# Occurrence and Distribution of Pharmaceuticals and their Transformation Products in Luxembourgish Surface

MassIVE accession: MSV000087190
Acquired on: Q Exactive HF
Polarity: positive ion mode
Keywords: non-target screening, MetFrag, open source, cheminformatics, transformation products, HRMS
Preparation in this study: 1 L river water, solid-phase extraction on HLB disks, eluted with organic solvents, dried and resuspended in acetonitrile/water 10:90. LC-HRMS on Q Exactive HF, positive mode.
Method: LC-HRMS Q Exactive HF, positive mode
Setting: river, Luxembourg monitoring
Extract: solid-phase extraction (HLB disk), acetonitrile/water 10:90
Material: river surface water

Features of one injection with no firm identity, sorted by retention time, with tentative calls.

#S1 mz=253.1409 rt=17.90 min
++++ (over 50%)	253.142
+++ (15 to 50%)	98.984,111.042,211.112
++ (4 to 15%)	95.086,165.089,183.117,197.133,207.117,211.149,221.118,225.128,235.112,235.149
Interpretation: Ion C12H22NaO4+, likely [M+Na]+ of C12H22O4; structure open.

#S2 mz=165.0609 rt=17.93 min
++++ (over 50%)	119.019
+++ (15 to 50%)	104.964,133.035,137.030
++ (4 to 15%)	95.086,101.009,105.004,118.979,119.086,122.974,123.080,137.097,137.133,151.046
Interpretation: Likely magnesium adduct ion: MgC4H13O5+.

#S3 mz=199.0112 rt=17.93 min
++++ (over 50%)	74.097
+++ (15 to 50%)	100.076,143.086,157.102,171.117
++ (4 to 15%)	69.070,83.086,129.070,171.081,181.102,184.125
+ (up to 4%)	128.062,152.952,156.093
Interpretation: Likely nickel adduct ion: NiC4H13O5+. This scan alone may not settle the call.

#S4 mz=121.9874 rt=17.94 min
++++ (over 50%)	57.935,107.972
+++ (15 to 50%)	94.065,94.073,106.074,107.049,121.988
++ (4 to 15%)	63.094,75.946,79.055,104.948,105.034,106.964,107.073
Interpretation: Reads as inorganic or metal-containing ion. This scan alone may not settle the call.

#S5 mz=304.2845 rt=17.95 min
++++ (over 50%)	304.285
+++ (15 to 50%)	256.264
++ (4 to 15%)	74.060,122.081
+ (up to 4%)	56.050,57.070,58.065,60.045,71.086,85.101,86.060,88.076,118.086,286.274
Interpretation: Tentatively N,N-bis(2-hydroxyethyl)tridecan-1-amine oxide, CCCCCCCCCCCCC[N+]([O-])(CCO)CCO or a related isomer (C17H37NO3, [M+H]+). Class: Organonitrogen compounds.
Possible structures for C17H37NO3 [M+H]+ (probability): N,N-bis(2-hydroxyethyl)tridecan-1-amine oxide, CCCCCCCCCCCCC[N+]([O-])(CCO)CCO: 56%; not listed: 44%
Assigned peaks: 56.050 = C3H6N+; 57.070 = C4H9+; 58.065 = C3H8N+; 71.086 = C5H11+; 74.060 = C3H8NO+; 88.076 = C4H10NO+; 118.086 = C5H12NO2+ (loss of C12H26O); 122.081 = C4H12NO3+ (loss of C13H26); 256.264 = C16H34NO+ (loss of CH4O2); 286.274 = C17H36NO2+ (loss of H2O); 304.285 = C17H38NO3+ precursor

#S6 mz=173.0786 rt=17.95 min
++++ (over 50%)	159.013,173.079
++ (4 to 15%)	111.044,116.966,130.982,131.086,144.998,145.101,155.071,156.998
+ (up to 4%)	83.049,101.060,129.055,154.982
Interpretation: Tentative composition C6H14NaO4+. Another ion of the same compound would help confirm this.

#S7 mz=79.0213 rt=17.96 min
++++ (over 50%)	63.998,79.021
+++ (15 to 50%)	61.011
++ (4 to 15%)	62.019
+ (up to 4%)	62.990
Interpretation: Best structure, with high confidence: Dimethyl sulfoxide, C[S+](C)[O-] (C2H6OS, [M+H]+).
Possible structures for C2H6OS [M+H]+ (probability): Dimethyl sulfoxide, C[S+](C)[O-]: 90%; not listed: 10%
Assigned peaks: 61.011 = C2H5S+ (loss of H2O); 79.021 = C2H7OS+ precursor

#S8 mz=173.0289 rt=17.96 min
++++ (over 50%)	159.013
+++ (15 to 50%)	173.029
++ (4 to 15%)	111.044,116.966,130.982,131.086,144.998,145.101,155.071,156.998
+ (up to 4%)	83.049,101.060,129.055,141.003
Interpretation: Mass differences fit C2H4 to 144.998.

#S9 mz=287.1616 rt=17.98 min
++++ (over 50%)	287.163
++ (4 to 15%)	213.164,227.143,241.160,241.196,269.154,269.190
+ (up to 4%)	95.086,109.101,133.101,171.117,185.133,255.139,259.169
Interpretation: Small ions: 133.101 C10H13+, 109.101 C8H13+, 95.086 C7H11+.

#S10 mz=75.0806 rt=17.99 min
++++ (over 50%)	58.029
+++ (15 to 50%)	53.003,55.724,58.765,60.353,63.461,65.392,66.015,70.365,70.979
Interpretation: The ion is C4H11O+. This scan alone may not settle the call.

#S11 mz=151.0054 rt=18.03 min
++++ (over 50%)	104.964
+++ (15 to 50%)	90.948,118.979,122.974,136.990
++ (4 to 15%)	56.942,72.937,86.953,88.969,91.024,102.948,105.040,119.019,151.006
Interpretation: Reads as inorganic or metal-containing ion.

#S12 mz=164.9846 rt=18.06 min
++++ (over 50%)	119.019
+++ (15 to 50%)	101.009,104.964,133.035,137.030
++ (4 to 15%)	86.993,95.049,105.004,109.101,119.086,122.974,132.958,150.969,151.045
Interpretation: Mass differences fit C2H4O2 to 104.964.

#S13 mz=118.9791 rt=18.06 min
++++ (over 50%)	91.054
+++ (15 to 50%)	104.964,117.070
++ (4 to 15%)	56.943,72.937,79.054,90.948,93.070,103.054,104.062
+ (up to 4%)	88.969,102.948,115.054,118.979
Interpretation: No annotation.

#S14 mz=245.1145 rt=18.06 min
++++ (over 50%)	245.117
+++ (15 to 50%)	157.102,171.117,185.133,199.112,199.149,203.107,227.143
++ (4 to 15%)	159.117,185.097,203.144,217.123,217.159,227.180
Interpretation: Small ions: 159.117 C12H15+.

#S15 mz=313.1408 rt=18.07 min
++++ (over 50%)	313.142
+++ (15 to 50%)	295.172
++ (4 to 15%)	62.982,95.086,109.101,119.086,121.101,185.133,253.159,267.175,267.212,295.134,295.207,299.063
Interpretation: Tentative composition C17H22NaO4+.
Assigned peaks: 95.086 = C7H11+; 109.101 = C8H13+; 119.086 = C9H11+ (loss of C8H11NaO4); 121.101 = C9H13+ (loss of C8H9NaO4); 185.133 = C14H17+ (loss of C3H5NaO4); 313.142 = C17H22NaO4+ precursor

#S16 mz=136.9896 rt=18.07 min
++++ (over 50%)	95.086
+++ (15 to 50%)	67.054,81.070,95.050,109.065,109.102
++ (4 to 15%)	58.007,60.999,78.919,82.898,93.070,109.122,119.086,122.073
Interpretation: Not annotated.

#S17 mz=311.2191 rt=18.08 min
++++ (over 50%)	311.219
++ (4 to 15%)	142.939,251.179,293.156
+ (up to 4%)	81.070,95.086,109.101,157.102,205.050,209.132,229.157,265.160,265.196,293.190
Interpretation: Tentative composition C16H32NaO4+. Another ion of the same compound would help confirm this.

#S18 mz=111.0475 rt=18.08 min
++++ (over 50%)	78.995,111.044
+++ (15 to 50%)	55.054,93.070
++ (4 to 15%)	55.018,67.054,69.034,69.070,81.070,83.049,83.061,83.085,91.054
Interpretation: No confident match or formula.

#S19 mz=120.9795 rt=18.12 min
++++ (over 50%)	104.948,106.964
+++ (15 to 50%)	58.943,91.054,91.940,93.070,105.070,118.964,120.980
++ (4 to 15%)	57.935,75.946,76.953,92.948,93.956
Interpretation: Reads as inorganic or metal-containing ion.

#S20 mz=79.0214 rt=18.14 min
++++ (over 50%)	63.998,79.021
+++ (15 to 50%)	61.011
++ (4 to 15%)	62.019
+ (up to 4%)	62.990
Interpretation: Best structure, with high confidence: Dimethyl sulfoxide, C[S+](C)[O-] (C2H6OS, [M+H]+).
Possible structures for C2H6OS [M+H]+ (probability): Dimethyl sulfoxide, C[S+](C)[O-]: 90%; not listed: 10%
Assigned peaks: 61.011 = C2H5S+ (loss of H2O); 79.021 = C2H7OS+ precursor

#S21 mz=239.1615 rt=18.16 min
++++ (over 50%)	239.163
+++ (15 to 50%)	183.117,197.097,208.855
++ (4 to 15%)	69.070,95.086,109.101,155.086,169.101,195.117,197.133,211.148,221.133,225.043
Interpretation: Small ions: 69.070 C5H9+.

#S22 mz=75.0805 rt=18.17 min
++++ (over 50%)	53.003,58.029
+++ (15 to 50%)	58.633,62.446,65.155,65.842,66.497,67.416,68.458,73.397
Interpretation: Ion C4H11O+, likely [M+H]+ of C4H10O; structure open.

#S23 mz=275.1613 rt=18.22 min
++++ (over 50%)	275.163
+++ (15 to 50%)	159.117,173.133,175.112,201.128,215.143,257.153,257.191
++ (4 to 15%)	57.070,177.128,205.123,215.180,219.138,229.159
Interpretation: Small ions: 57.070 C4H9+.

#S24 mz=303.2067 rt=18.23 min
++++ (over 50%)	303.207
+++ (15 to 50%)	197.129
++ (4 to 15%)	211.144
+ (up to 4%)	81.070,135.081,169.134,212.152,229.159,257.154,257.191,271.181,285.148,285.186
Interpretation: Ranked ion formulas (unconfirmed): C18H27N2O2+ 0.83. Top candidate: [M+H]+ of C18H26N2O2. Assuming C18H27N2O2+: main product ions: 257.154 C17H21O2+, 211.144 C11H19N2O2+, 197.129 C10H17N2O2+, 169.134 C9H17N2O+.

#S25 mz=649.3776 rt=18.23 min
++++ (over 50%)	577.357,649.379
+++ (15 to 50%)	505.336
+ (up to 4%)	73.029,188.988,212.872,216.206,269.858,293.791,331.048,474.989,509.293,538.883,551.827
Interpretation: Ion C30H58NaO13+, likely [M+Na]+ of C30H58O13; structure open. Class: Carboxylic acids and derivatives.
Possible structures for C30H58O13 [M+Na]+ (probability): CCCCCCCCC(=O)OCCOCCOCCOCCOCCOCCOCCOCCOCCOCCC(=O)O: 12%; not listed: 88%

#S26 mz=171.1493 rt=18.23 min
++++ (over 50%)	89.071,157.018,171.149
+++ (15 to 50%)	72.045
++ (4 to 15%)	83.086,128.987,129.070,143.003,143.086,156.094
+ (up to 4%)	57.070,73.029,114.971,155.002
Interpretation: Tentative composition C9H19N2O+.

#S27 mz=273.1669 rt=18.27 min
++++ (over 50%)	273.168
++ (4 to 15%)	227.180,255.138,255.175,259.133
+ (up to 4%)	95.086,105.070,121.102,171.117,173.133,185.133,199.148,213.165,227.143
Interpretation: Small ions: 173.133 C13H17+, 171.117 C13H15+, 121.102 C9H13+, 105.070 C8H9+, 95.086 C7H11+.

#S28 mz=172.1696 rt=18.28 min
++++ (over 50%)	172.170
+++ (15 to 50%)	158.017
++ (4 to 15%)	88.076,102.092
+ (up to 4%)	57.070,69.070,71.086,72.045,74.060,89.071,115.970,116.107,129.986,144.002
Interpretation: The ion is C10H22NO+.
Assigned peaks: 57.070 = C4H9+ (loss of C6H13NO); 69.070 = C5H9+ (loss of C5H13NO); 71.086 = C5H11+ (loss of C5H11NO); 72.045 = C3H6NO+ (loss of C7H16); 74.060 = C3H8NO+ (loss of C7H14); 88.076 = C4H10NO+ (loss of C6H12); 102.092 = C5H12NO+ (loss of C5H10); 116.107 = C6H14NO+ (loss of C4H8); 172.170 = C10H22NO+ precursor

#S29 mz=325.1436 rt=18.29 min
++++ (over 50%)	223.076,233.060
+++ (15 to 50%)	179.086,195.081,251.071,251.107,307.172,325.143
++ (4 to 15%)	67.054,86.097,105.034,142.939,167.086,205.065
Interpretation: Ion C20H21O4+, likely [M+H]+ of C20H20O4; structure open.
Assigned peaks: 67.054 = C5H7+; 105.034 = C7H5O+; 167.086 = C13H11+ (loss of C7H10O4); 179.086 = C14H11+ (loss of C6H10O4); 195.081 = C14H11O+ (loss of C6H10O3); 205.065 = C15H9O+ (loss of C5H12O3); 223.076 = C15H11O2+ (loss of C5H10O2); 251.071 = C16H11O3+ (loss of C4H10O); 251.107 = C17H15O2+ (loss of C3H6O2); 325.143 = C20H21O4+ precursor
